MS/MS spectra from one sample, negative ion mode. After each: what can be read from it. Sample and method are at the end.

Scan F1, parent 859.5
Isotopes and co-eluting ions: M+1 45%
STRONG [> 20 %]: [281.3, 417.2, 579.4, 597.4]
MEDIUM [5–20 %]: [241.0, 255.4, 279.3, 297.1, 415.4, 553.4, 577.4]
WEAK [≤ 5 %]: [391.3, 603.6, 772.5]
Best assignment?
Best ion formula, uncertain: C45H80O13P-. The call may need more than this one scan. Eluted at 73.5 min. Collision energy 35.

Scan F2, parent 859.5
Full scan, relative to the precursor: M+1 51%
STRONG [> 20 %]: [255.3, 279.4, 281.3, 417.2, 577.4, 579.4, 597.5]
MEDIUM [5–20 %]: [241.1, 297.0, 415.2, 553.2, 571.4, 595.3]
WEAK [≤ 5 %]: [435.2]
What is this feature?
Best ion formula, uncertain: C45H80O13P-. The call may need more than this one scan. Eluted at 73.5 min. Collision energy 35.

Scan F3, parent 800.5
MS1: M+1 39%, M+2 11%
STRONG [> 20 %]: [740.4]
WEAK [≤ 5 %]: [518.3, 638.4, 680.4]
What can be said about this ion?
Best ion formula, uncertain: C43H79NO10P-. The call may need more than this one scan. Eluted at 73.5 min. Collision energy 35.

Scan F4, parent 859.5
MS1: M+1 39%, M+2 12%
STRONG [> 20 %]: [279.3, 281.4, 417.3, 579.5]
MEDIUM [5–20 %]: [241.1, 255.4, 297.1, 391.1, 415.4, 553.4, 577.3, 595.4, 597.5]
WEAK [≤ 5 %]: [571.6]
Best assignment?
Best ion formula, uncertain: C45H80O13P-. The call may need more than this one scan. Eluted at 73.9 min. Collision energy 35.

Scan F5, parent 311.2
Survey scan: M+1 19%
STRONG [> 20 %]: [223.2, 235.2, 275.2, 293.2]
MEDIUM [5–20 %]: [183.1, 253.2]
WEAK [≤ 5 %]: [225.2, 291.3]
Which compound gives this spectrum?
Best ion formula, uncertain: C18H31O4-. The call may need more than this one scan. Eluted at 73.9 min. Collision energy 35.

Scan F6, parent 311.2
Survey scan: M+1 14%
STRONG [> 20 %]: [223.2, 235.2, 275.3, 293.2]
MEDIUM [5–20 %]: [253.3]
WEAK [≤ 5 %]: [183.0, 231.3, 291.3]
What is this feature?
Best ion formula, uncertain: C18H31O4-. The call may need more than this one scan. Eluted at 73.9 min. Collision energy 35.

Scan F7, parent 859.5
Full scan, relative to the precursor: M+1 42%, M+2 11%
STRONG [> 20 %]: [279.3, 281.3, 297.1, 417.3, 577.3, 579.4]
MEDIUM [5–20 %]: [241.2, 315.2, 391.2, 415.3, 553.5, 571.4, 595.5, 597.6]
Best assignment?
Best ion formula, uncertain: C45H80O13P-. The call may need more than this one scan. Eluted at 73.9 min. Collision energy 35.

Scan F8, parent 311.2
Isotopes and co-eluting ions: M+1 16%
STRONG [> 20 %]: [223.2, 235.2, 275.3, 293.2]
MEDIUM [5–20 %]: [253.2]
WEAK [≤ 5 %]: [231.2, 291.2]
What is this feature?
Best ion formula, uncertain: C18H31O4-. The call may need more than this one scan. Eluted at 74.0 min. Collision energy 35.

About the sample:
Listed for the study as a whole: food metagenome, blank sample
Mass spectrometer: LTQ-FT (Thermo Fisher Scientific)
Run details: organism: food metagenome; food: Bread
Project: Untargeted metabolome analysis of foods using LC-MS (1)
